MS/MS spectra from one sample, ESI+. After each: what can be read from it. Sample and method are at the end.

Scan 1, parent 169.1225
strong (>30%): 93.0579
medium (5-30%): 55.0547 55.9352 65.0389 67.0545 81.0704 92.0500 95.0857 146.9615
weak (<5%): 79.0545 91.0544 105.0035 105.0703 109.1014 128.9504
Ion C10H17O2+, likely [M+H]+ of C10H16O2; structure open. Some main peaks are unassigned, so the spectrum may be mixed. RT = 659 s

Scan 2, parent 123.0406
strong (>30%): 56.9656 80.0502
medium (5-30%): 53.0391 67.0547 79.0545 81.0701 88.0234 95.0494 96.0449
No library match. No confident formula. Low-mass fragments fit 67.0547 C5H7+, 53.0391 C4H5+. RT = 658 s

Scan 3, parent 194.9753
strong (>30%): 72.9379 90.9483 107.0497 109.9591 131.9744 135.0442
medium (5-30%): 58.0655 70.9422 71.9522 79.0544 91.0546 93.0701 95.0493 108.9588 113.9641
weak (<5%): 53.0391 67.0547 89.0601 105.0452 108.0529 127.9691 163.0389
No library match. No confident formula. RT = 652 s

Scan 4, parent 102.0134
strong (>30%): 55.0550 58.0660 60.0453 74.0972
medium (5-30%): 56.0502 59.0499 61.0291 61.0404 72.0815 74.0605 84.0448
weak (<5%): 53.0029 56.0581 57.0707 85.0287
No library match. No confident formula. RT = 665 s

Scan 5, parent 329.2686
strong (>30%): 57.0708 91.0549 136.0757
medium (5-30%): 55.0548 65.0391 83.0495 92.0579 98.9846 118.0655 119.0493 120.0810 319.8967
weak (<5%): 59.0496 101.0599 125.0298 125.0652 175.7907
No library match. No confident formula. Low-mass fragments fit 120.0810 C8H10N+, 118.0655 C8H8N+, 91.0549 C7H7+, 83.0495 C5H7O+, 65.0391 C5H5+, 55.0548 C4H7+. RT = 652 s

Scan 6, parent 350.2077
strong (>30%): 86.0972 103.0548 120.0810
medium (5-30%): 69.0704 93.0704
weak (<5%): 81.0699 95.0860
Tentative composition C18H28N3O4+. This spectrum alone may not be enough to confirm it. Confidence 0.78. RT = 654 s.
Peak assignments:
- 120.0810 C8H10N+
- 103.0548 C8H7+
- 95.0860 C7H11+
- 93.0704 C7H9+
- 86.0972 C5H12N+
- 81.0699 C6H9+
- 69.0704 C5H9+

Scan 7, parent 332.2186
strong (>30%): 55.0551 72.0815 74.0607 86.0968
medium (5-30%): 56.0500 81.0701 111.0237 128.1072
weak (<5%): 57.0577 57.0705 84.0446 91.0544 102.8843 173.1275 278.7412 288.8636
[M+H]+ of C15H29N3O5; a weak lead is Thr-Val-Leu, CC(C)CC(NC(=O)C(NC(=O)C(N)C(C)O)C(C)C)C(=O)O or something close to it. Confidence 0.50. RT = 654 s.
Structure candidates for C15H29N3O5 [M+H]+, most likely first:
- Thr-Val-Leu, CC(C)CC(NC(=O)C(NC(=O)C(N)C(C)O)C(C)C)C(=O)O 0.18
- none of these 0.82
Peak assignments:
- 128.1072 C7H14NO+
- 91.0544 C7H7+
- 86.0968 C5H12N+
- 84.0446 C4H6NO+
- 81.0701 C6H9+
- 74.0607 C3H8NO+
- 72.0815 C4H10N+
- 57.0705 C4H9+
- 56.0500 C3H6N+
- 55.0551 C4H7+

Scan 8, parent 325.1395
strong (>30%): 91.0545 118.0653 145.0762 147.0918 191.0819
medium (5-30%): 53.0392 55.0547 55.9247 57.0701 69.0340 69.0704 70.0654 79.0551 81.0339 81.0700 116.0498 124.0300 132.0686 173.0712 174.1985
Ion C15H21N2O6+, likely [M+H]+ of C15H20N2O6; structure open. Confidence 0.77. RT = 665 s.
Structure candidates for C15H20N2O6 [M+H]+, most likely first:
- Quinoxalinedione + 2Methyl +, Cc1cc2[nH]c(=O)c(=O)n(CC(O)C(O)C(O)CO)c2cc1C 0.21
- Cc1cc2[nH]c(=O)c(=O)n(C(O)C(O)C(O)CCO)c2cc1C (in silico) 0.06
- none of these 0.73
Peak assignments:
- 191.0819 C10H11N2O2+
- 173.0712 C10H9N2O+
- 147.0918 C9H11N2+
- 145.0762 C9H9N2+
- 118.0653 C8H8N+
- 116.0498 C8H6N+
- 91.0545 C7H7+
- 81.0700 C6H9+
- 81.0339 C5H5O+
- 79.0551 C6H7+
- 70.0654 C4H8N+
- 69.0704 C5H9+
- 69.0340 C4H5O+
- 57.0701 C4H9+
- 55.0547 C4H7+
- 53.0392 C4H5+

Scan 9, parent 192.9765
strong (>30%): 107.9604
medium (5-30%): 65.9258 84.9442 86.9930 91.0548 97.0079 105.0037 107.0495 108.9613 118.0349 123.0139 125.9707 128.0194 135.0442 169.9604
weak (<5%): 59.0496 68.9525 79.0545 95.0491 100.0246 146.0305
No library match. No confident formula. RT = 655 s

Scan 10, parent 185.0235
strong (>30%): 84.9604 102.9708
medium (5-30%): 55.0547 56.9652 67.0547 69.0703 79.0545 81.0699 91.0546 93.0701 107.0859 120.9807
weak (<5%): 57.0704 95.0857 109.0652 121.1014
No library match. No confident formula. RT = 655 s

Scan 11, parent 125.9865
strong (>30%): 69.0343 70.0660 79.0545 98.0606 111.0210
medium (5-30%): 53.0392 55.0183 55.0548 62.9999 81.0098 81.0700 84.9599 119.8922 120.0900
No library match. No confident formula. RT = 652 s

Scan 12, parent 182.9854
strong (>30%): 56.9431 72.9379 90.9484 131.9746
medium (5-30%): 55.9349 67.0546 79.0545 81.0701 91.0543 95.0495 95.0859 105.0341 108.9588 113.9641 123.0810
Reads as inorganic or metal-containing ion. Confidence 0.80. RT = 657 s

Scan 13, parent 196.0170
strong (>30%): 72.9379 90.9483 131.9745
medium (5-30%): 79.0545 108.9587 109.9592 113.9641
Reads as inorganic or metal-containing ion. Confidence 0.80. RT = 663 s

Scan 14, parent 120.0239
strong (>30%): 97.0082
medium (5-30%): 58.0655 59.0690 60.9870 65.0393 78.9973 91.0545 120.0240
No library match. No confident formula. RT = 652 s

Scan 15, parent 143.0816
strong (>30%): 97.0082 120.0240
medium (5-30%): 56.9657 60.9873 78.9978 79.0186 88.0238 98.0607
Tentative composition C6H11N2O2+. Some main peaks are unassigned, so the spectrum may be mixed. RT = 663 s

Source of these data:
MS platform: Thermo-Fisher Q-Orbitrap MS/MS
Preparation in this study: UHPLC-Q-Exactive Orbitrap MS/MS of Chinese medicine extracts.
Title: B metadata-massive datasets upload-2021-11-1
